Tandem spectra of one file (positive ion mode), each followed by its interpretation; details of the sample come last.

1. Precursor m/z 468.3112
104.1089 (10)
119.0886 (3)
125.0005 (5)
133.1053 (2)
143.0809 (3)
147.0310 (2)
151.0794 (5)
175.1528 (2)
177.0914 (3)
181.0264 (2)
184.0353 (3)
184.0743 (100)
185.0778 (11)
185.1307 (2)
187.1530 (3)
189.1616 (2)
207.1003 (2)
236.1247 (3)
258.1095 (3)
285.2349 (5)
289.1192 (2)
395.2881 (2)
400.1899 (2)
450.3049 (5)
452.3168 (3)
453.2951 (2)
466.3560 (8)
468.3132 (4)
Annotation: Tentative composition C22H47NO7P+. This scan alone may not settle the call. RT 5.8 min.
Annotated peaks: 468.3132 = C22H47NO7P+ precursor | 184.0743 = C5H15NO4P+ | 125.0005 = C2H6O4P+

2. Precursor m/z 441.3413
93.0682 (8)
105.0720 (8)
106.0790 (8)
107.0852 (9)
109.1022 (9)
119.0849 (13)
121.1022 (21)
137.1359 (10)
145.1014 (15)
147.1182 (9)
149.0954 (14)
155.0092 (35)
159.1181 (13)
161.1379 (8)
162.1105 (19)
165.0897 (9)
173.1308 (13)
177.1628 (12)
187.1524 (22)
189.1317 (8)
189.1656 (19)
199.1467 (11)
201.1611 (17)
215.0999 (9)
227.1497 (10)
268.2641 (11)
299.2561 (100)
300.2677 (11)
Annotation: Fragments with one fitting formula: 145.1014 C11H13+, 119.0849 C9H11+, 107.0852 C8H11+. RT 6.3 min.

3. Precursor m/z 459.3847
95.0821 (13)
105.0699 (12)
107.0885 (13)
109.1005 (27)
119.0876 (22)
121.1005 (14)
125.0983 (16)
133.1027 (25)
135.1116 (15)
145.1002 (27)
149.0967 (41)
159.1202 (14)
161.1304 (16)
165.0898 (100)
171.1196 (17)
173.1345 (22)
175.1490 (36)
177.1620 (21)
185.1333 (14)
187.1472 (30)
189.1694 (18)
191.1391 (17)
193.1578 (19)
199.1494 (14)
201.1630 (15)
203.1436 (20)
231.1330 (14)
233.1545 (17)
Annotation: Ion formula C30H51O3+; adduct and structure open. RT 6.7 min.

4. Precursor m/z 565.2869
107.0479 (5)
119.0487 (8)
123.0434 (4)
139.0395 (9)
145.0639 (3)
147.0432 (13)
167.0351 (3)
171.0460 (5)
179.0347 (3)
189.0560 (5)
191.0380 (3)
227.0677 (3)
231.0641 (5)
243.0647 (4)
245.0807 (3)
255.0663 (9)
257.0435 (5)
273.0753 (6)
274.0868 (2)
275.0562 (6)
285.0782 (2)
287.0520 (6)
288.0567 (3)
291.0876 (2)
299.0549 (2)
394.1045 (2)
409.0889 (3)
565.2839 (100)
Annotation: Fragments with one fitting formula: 139.0395 C7H7O3+. RT 0.8 min.

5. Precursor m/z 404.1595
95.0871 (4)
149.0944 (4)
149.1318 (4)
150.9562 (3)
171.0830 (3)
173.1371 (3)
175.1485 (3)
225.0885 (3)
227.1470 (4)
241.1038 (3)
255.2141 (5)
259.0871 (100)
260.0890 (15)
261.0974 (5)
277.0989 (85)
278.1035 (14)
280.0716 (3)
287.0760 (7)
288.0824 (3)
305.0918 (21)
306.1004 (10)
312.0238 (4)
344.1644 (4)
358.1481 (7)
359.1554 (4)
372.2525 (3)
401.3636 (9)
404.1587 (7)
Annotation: Ion C23H22N3O4+, likely [M+H]+ of C23H21N3O4; structure open. RT 4.7 min.
Annotated peaks: 404.1587 = C23H22N3O4+ precursor | 305.0918 = C18H13N2O3+ (C5H9NO lost) | 277.0989 = C17H13N2O2+ | 259.0871 = C17H11N2O+

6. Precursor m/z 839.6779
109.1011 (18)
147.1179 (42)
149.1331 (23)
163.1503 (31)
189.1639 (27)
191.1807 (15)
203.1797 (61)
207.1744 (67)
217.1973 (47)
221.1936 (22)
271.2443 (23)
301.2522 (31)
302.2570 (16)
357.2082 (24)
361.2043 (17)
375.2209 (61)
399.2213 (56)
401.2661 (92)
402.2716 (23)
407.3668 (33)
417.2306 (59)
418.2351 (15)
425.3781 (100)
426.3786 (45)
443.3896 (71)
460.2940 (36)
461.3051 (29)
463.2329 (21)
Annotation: Fragments with one fitting formula: 149.1331 C11H17+, 109.1011 C8H13+. RT 10.4 min.

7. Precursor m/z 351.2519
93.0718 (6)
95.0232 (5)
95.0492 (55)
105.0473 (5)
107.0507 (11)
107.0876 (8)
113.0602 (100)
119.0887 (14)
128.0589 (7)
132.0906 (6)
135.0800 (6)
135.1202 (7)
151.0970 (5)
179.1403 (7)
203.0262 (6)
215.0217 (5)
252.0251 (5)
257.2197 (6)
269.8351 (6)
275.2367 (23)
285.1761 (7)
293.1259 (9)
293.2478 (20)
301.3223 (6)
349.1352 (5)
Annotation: Tentative composition C19H36NaO4+. Another ion of the same compound would help confirm this. RT 10.1 min.
Annotated peaks: 293.2478 = C19H33O2+ (H3NaO2 lost) | 275.2367 = C19H31O+ (H5NaO3 lost) | 179.1403 = C10H20NaO+ | 151.0970 = C6H15O4+ | 135.0800 = C9H11O+ | 113.0602 = C6H9O2+ | 95.0492 = C6H7O+

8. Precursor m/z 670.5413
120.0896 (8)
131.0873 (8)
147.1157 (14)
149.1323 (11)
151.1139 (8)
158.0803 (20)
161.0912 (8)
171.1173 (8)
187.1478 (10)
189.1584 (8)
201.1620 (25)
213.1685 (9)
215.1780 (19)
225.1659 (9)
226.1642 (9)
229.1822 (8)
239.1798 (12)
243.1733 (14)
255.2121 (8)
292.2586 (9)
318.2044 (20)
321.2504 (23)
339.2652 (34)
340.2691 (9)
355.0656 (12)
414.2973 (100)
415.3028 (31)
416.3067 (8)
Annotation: Fragments with one fitting formula: 171.1173 C13H15+, 149.1323 C11H17+. RT 15.9 min.

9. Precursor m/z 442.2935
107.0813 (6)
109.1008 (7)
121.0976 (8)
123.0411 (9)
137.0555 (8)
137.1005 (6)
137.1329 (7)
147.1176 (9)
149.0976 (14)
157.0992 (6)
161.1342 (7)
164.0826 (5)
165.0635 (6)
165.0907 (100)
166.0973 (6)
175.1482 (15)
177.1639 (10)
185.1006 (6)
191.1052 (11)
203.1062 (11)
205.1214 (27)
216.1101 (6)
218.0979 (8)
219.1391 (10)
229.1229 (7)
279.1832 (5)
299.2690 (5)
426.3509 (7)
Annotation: [M+Na]+ of C25H41NO4; probably 2-hydroxy-5-(octadecanoylamino)benzoic acid, CCCCCCCCCCCCCCCCCC(=O)Nc1ccc(O)c(C(=O)O)c1 or a near isomer. Another ion of the same compound would help confirm this. RT 12.6 min.
Annotated peaks: 229.1229 = C15H17O2+ | 219.1391 = C14H19O2+ | 205.1214 = C13H17O2+ | 203.1062 = C13H15O2+ | 191.1052 = C10H16NaO2+ | 177.1639 = C13H21+ | 175.1482 = C13H19+ | 165.0907 = C10H13O2+ | 147.1176 = C11H15+ | 137.1329 = C10H17+ | 123.0411 = C5H8NaO2+ | 109.1008 = C8H13+

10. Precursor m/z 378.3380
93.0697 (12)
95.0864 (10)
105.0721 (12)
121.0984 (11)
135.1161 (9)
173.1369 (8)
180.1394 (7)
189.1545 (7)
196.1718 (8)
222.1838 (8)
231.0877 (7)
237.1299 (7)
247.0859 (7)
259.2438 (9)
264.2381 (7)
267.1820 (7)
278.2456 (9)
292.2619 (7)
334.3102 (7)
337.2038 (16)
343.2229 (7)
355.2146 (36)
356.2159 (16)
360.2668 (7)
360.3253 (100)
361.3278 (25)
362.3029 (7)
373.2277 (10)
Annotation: Tentative composition C24H44NO2+. Some main peaks are unassigned, so the spectrum may be mixed. RT 9.2 min.

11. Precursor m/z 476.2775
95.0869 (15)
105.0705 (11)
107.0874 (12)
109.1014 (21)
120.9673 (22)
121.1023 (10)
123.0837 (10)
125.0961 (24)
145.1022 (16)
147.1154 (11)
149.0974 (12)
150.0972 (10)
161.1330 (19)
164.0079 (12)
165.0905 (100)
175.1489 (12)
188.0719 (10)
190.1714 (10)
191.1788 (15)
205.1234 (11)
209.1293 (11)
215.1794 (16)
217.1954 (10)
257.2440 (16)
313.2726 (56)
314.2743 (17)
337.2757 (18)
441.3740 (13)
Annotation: Tentatively the lipid LPE 16:0 (C21H44NO7P, [M+Na]+). Another ion of the same compound would help confirm this. RT 6.7 min.
Annotated peaks: 313.2726 = C19H37O3+ | 217.1954 = C16H25+ | 215.1794 = C16H23+ | 205.1234 = C13H17O2+ | 191.1788 = C14H23+ | 175.1489 = C13H19+ | 165.0905 = C10H13O2+ | 164.0079 = C2H8NNaO4P+ | 161.1330 = C12H17+ | 145.1022 = C11H13+ | 125.0961 = C8H13O+ | 109.1014 = C8H13+ | 105.0705 = C8H9+

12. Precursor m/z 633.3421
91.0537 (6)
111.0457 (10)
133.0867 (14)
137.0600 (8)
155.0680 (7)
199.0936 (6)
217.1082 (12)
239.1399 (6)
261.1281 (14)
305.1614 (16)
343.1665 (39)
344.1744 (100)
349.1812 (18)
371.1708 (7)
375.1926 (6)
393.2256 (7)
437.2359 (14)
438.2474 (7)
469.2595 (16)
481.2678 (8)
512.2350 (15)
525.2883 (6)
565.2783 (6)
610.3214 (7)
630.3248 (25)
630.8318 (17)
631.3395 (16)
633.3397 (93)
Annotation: Fragments with one fitting formula: 133.0867 C6H13O3+, 91.0537 C7H7+. RT 2.4 min.

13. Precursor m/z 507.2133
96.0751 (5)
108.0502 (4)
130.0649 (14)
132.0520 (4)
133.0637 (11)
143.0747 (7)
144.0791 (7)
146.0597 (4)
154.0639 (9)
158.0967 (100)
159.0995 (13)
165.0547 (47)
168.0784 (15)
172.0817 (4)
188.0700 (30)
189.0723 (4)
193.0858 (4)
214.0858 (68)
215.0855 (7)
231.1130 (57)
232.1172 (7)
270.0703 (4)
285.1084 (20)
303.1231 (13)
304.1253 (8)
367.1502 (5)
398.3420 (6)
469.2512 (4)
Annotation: Fragments with one fitting formula: 158.0967 C11H12N+, 130.0649 C9H8N+. RT 2.8 min.

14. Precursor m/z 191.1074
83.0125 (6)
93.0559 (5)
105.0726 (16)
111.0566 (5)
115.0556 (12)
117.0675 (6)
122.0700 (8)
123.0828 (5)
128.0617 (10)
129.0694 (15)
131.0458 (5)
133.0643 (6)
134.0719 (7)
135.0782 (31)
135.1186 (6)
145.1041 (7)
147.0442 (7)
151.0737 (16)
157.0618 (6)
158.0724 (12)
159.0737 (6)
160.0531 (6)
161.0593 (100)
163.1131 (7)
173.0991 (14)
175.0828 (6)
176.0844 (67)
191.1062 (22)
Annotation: Tentative composition C12H15O2+. Possibly formed in the source. RT 12.3 min.

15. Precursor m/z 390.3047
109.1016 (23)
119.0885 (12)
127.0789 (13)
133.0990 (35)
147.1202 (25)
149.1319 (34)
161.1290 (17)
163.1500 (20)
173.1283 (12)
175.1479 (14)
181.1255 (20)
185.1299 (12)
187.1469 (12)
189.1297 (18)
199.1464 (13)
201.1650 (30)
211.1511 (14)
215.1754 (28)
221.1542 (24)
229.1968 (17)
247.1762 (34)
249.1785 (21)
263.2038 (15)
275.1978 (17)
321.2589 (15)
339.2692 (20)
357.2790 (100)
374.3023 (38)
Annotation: Fragments with one fitting formula: 149.1319 C11H17+, 109.1016 C8H13+. RT 4.1 min.

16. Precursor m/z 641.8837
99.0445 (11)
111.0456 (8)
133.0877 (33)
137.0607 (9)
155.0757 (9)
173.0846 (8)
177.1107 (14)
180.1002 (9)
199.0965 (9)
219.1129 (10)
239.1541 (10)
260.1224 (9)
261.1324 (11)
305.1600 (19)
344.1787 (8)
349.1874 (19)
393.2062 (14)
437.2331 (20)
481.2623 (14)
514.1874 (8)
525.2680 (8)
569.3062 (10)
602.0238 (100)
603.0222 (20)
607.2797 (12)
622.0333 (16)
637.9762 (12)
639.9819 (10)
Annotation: Fragments with one fitting formula: 137.0607 C8H9O2+, 99.0445 C5H7O2+. RT 2.5 min.

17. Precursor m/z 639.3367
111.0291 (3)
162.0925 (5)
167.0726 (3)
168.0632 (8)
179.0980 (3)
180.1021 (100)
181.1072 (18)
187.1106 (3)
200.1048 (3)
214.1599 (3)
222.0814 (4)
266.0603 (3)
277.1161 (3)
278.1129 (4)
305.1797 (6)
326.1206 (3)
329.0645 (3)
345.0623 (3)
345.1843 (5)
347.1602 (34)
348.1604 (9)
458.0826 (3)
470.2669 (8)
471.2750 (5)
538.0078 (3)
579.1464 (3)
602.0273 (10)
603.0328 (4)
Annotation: Ion C34H47N4O8+, likely [M+H]+ of C34H46N4O8; structure open. RT 3.8 min.
Annotated peaks: 348.1604 = C22H22NO3+ | 347.1602 = C18H23N2O5+ | 345.1843 = C24H25O2+ | 180.1021 = C10H14NO2+

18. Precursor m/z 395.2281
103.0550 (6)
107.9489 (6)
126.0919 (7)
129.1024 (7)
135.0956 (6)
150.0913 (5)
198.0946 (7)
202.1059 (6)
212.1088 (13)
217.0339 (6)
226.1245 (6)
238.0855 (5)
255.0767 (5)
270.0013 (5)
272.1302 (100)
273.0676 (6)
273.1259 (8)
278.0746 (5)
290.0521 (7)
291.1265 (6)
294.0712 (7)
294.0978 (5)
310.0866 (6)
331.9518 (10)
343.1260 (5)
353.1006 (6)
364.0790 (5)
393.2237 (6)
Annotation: Fragments with one fitting formula: 129.1024 C6H13N2O+, 126.0919 C7H12NO+, 103.0550 C8H7+. RT 2.0 min.

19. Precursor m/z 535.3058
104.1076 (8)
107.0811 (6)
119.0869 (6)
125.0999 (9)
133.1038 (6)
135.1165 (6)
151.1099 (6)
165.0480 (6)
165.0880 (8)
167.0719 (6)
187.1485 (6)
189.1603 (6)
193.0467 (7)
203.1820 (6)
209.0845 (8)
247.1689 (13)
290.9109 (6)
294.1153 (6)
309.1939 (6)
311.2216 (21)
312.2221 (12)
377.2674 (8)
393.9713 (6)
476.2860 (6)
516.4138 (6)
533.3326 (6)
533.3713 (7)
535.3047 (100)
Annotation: Fragments with one fitting formula: 135.1165 C10H15+, 107.0811 C3H11N2O2+, 104.1076 C5H14NO+. RT 11.1 min.

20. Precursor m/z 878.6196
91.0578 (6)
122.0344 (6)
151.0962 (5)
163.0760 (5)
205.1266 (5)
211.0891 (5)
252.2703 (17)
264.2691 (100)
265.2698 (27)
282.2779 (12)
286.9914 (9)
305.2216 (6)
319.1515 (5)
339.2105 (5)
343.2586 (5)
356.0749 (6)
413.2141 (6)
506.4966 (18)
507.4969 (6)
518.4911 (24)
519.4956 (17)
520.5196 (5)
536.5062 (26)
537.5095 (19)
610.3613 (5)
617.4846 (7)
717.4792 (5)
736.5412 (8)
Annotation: Tentatively the lipid Hex2Cer 34:1;O3 (C46H87NO14, [M+H]+). This scan alone may not settle the call. RT 14.1 min.
Annotated peaks: 717.4792 = C38H69O12+ | 536.5062 = C34H66NO3+ | 518.4911 = C34H64NO2+ | 339.2105 = C26H27+ | 282.2779 = C18H36NO+ | 264.2691 = C18H34N+ | 163.0760 = C10H11O2+ | 151.0962 = C6H15O4+

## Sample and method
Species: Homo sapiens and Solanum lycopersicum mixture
Mass spectrometer: maXis
Sample: material: mixture of human serum (NIST SRM 1950), human fecal extracts and tomato seedling extract; extract: 70/30 methanol/water, SPE Oasis HLB; serum percent: 0
Project: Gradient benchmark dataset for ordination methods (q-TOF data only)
